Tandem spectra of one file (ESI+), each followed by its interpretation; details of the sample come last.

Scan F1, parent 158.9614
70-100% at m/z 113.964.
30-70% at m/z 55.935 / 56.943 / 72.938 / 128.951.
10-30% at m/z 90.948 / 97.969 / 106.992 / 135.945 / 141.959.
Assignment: Likely inorganic or metal-containing ion. tR 7.3 min.

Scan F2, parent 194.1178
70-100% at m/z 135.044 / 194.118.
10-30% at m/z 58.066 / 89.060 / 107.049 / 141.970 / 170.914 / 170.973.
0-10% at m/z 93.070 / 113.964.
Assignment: C11H16NO2+; most likely C11H15NO2 as [M+H]+. No structure assigned. tR 7.3 min.
Peak formulas, by exact mass: m/z 58.066 C3H8N+ | m/z 93.070 C7H9+ | m/z 107.049 C7H7O+ | m/z 135.044 C8H7O2+ | m/z 194.118 C11H16NO2+ (precursor)

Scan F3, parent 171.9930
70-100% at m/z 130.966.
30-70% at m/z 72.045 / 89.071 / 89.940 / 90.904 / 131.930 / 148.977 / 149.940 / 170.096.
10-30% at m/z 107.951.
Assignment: Likely inorganic or metal-containing ion. tR 7.3 min.

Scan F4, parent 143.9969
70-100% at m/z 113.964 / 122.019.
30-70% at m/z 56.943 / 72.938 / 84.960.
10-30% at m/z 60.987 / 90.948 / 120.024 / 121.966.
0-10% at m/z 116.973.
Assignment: Likely inorganic or metal-containing ion. tR 7.3 min.

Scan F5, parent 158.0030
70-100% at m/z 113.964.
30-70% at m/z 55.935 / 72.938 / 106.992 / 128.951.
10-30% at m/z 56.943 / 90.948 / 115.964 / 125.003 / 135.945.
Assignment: Likely inorganic or metal-containing ion. tR 7.3 min.

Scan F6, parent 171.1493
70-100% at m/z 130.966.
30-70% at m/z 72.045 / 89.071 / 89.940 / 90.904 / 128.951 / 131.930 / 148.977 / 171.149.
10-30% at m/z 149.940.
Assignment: Tentative composition C9H19N2O+. This spectrum alone may not be enough to confirm it. Much of the strong signal is not assigned to this ion. tR 7.3 min.

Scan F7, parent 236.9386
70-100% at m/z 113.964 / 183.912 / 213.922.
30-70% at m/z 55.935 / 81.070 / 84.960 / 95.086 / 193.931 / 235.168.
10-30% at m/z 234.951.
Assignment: Likely inorganic or metal-containing ion. This scan alone may not settle the call. tR 7.3 min.

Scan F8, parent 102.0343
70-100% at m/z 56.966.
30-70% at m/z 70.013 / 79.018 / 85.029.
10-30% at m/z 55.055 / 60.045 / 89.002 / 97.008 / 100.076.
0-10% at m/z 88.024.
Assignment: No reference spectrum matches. No confident formula. tR 7.3 min.

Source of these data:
Organism or sample type: Mus musculus
Acquired on: Q Exactive
Study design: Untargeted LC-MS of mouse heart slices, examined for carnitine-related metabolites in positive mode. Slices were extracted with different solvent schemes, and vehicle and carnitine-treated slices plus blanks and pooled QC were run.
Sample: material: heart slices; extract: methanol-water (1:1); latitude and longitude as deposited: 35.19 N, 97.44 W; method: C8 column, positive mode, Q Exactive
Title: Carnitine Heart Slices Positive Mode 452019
